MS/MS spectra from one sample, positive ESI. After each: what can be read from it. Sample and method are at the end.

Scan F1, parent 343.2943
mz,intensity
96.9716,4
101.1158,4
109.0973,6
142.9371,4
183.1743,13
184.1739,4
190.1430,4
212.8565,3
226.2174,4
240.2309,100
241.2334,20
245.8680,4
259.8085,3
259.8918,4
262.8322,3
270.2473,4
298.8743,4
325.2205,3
Formula candidates: C19H39N2O3+ (score 0.22, explains 38%). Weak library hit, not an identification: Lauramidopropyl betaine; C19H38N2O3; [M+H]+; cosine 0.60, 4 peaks. Eluted at 837 s.

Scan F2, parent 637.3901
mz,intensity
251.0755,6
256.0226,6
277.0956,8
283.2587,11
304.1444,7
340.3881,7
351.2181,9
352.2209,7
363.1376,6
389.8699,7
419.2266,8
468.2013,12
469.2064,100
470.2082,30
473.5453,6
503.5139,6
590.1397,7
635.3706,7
Formula candidates: C33H58NaO10+ (score 0.10, explains 62%). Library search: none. Eluted at 844 s.

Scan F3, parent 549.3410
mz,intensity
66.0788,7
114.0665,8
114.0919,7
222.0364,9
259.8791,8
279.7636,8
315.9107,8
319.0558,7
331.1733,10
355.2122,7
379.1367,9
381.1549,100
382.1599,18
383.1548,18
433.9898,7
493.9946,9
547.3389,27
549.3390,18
Small ions: 114.0919 C6H12NO+. Formula candidates: C31H49O8+ (score 0.11, explains 46%). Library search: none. Eluted at 845 s.

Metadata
Mass spectrometer: maXis
Run details: method: aqueous extract, maXis; run type: blank
Study: Human dataset
